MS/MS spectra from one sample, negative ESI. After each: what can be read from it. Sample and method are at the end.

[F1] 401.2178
dominant (50-100%):
59.014 [C2H3O2-]
major (15-50%):
240.914 113.061 [C6H9O2-] 57.035 [C3H5O-]
What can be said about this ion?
Tentative composition C20H33O8-. The spectrum may be mixed. tR 16.5 min. CE 30.

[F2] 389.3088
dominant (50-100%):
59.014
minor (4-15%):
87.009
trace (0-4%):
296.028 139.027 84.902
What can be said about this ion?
Candidate ion formulas, none certain: C22H45O3S-, score 0.55. Top candidate: [M-H]- of C22H46O3S. If C22H45O3S-: fragments: 87.009 C3H3O3-, 59.014 C2H3O2-. tR 16.4 min. CE 30.

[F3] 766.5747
dominant (50-100%):
307.264 [C20H35O2-] 305.248 [C20H33O2-]
major (15-50%):
766.568 [precursor] 478.336 303.235
minor (4-15%):
163.138
What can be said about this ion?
Tentative composition C44H81NO7P-. Class: Glycerophospholipids. tR 16.4 min. CE 30.

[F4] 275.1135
dominant (50-100%):
143.072 [C7H11O3-] 87.009 [C3H3O3-] 59.014 [C2H3O2-]
major (15-50%):
110.909
What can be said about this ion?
Tentative composition C12H19O7-. The spectrum may be mixed. tR 16.5 min. CE 30.

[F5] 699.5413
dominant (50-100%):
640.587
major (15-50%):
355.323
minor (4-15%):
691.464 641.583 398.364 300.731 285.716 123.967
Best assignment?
Tentative composition C40H75O9-. A better scan would help confirm this. Some main peaks are unassigned, so the spectrum may be mixed. tR 16.5 min. CE 30.

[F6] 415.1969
dominant (50-100%):
59.014 [C2H3O2-]
major (15-50%):
264.213 87.009 [C3H3O3-]
Identity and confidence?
Tentative composition C20H31O9-. The spectrum may be mixed. tR 16.5 min. CE 30.

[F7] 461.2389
dominant (50-100%):
59.014 [C2H3O2-]
major (15-50%):
99.045 [C5H7O2-] 97.066 [C6H9O-] 91.878 52.942 50.945
minor (4-15%):
201.826 126.866 90.975
Annotation?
Ion formula C22H37O10-; adduct and structure open. A better scan would help confirm this. The spectrum may be mixed. tR 16.5 min. CE 30.

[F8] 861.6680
dominant (50-100%):
787.615 296.268 295.264 [C19H35O2-] 284.267 283.264 [C18H35O2-]
major (15-50%):
312.298 311.296 [C20H39O2-] 267.233 [C17H31O2-] 168.043 [C4H11NO4P-]
minor (4-15%):
268.236
Best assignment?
Likely formula C45H91N2O7P ([M+CH3COO]-, ion C47H94N2O9P-). A better scan would help confirm this. The spectrum may be mixed. tR 16.4 min. CE 30.

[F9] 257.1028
dominant (50-100%):
257.104 [precursor] 215.092 [C10H15O5-] 213.150 87.009 [C3H3O3-]
major (15-50%):
153.091 [C9H13O2-] 116.105 97.066 [C6H9O-]
Which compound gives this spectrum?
Tentative composition C12H17O6-. The spectrum may be mixed. tR 16.5 min. CE 30.

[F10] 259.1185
dominant (50-100%):
259.119 [precursor] 87.009 [C3H3O3-] 59.014 [C2H3O2-]
major (15-50%):
225.049 113.061 [C6H9O2-] 103.057 99.045 [C5H7O2-] 59.011
Identity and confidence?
Tentative composition C12H19O6-. tR 16.5 min. CE 30.
Ranked candidates for C12H20O6 [M-H]-: CC1(C)C(O)C1(O)C1OC2(O)C(C)(C)C2(O)C1O (0.16); 8-[(2S,4S)-2,4-dihydroxy-3-oxooxolan-2-yl]octanoic acid, O=C(O)CCCCCCCC1(O)OCC(O)C1=O (0.06); CC1(C)C(=O)C1(O)C(O)C(O)C1(O)C(O)C1(C)C (0.05); 3,5,6,7,8-pentahydroxy-2,9-dimethyldeca-2,8-dien-4-one, CC(C)=C(O)C(=O)C(O)C(O)C(O)C(O)=C(C)C (0.03); other (0.70)

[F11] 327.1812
dominant (50-100%):
59.014 [C2H3O2-]
major (15-50%):
309.246 153.056 [C8H9O3-]
Best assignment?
Tentative composition C17H27O6-. The spectrum may be mixed. tR 16.5 min. CE 30.

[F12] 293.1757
dominant (50-100%):
193.160 [C13H21O-]
major (15-50%):
293.178 [precursor] 249.184 136.153
What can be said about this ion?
Likely formula C17H26O4 ([M-H]-, ion C17H25O4-). tR 16.5 min. CE 30.

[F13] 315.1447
dominant (50-100%):
59.014 [C2H3O2-]
major (15-50%):
315.145 [precursor] 91.021 87.009 [C3H3O3-] 57.035 [C3H5O-]
minor (4-15%):
77.969
Best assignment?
Ion formula C15H23O7-; adduct and structure open. A better scan would help confirm this. tR 16.4 min. CE 30.

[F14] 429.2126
dominant (50-100%):
59.014 [C2H3O2-]
major (15-50%):
303.892 238.025 237.969
Which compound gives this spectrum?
Tentative composition C21H33O9-. A better scan would help confirm this. The spectrum may be mixed. tR 16.5 min. CE 30.

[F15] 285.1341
dominant (50-100%):
59.014 [C2H3O2-]
major (15-50%):
145.853 121.030 [C7H5O2-] 87.009 [C3H3O3-]
Best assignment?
Likely formula C14H22O6 ([M-H]-, ion C14H21O6-). The spectrum may be mixed. tR 16.4 min. CE 30.

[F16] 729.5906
dominant (50-100%):
729.593 [precursor]
major (15-50%):
295.265 281.250 279.233 [C18H31O2-] 267.233 [C17H31O2-] 140.012 [C2H7NO4P-] 78.959 [O3P-]
minor (4-15%):
364.792 282.252 268.234
Annotation?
Likely the lipid PE-Cer 39:1;O2 (C41H83N2O6P, [M-H]-). A better scan would help confirm this. The spectrum may be mixed. tR 16.4 min. CE 30.

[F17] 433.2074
dominant (50-100%):
244.976 59.014 [C2H3O2-]
major (15-50%):
99.045 [C5H7O2-] 87.009 [C3H3O3-] 57.034 [C3H5O-]
Annotation?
Tentative composition C20H33O10-. A better scan would help confirm this. tR 16.4 min. CE 30.

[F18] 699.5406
dominant (50-100%):
255.233 [C16H31O2-]
major (15-50%):
640.591 533.043 370.362 163.061 [C6H11O5-]
Annotation?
Tentative composition C40H75O9-. A better scan would help confirm this. tR 16.4 min. CE 30.

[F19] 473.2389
dominant (50-100%):
59.014 [C2H3O2-]
major (15-50%):
291.927 143.072 [C7H11O3-] 116.915 72.913
Annotation?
Tentative composition C23H37O10-. A better scan would help confirm this. The spectrum may be mixed. tR 16.5 min. CE 30.

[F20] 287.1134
dominant (50-100%):
59.014 [C2H3O2-]
major (15-50%):
227.974
minor (4-15%):
287.115 [precursor] 203.974 185.963 99.045 [C5H7O2-]
trace (0-4%):
263.837 57.035
What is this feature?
Tentative composition C13H19O7-. The spectrum may be mixed. tR 16.4 min. CE 30.

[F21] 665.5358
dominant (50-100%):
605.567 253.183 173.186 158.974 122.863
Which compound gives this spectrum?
Reads as inorganic or metal-containing ion. tR 16.5 min. CE 30.

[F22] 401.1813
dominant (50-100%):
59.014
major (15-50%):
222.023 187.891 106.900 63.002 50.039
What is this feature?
Ion formula C19H29O9-; adduct and structure open. A better scan would help confirm this. The spectrum may be mixed. tR 16.5 min. CE 30.

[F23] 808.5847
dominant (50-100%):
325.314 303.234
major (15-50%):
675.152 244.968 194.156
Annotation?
Tentative composition C46H83NO8P-. tR 16.5 min. CE 30.

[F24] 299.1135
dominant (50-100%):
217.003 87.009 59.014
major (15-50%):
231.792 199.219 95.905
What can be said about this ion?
Ion formula C14H19O7-; adduct and structure open. A better scan would help confirm this. The spectrum may be mixed. tR 16.5 min. CE 30.

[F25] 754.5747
dominant (50-100%):
281.249 [C18H33O2-]
minor (4-15%):
754.575 [precursor] 490.331 [C25H49NO6P-] 472.319 [C25H47NO5P-] 282.252
trace (0-4%):
295.264
What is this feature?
A weak lead: PE O-38:3, C43H82NO7P, [M-H]-. tR 16.5 min. CE 30.

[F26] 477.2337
dominant (50-100%):
59.014 [C2H3O2-]
major (15-50%):
179.817 99.045 [C5H7O2-] 97.066 [C6H9O-] 95.050 [C6H7O-]
Identity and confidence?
Tentative composition C22H37O11-. tR 16.4 min. CE 30.

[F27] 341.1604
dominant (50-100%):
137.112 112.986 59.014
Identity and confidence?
Ion formula C17H25O7-; adduct and structure open. A better scan would help confirm this. The spectrum may be mixed. tR 16.4 min. CE 30.

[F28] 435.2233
dominant (50-100%):
149.077 97.066 [C6H9O-] 81.949 59.014 [C2H3O2-]
major (15-50%):
205.855
Annotation?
Ion formula C20H35O10-; adduct and structure open. A better scan would help confirm this. tR 16.5 min. CE 30.

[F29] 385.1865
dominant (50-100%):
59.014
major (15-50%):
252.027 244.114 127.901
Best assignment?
Tentative composition C19H29O8-. A better scan would help confirm this. The spectrum may be mixed. tR 16.4 min. CE 30.

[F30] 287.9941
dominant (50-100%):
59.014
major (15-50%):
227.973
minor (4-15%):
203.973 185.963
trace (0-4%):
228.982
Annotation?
Mass differences fit C2H4O2 to 227.973. tR 16.4 min. CE 30.

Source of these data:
Instrument: Thermo Orbitrap ID-X Tribrid
Run type: pooled QC
Method: negative mode lipidomics, C18
Sample: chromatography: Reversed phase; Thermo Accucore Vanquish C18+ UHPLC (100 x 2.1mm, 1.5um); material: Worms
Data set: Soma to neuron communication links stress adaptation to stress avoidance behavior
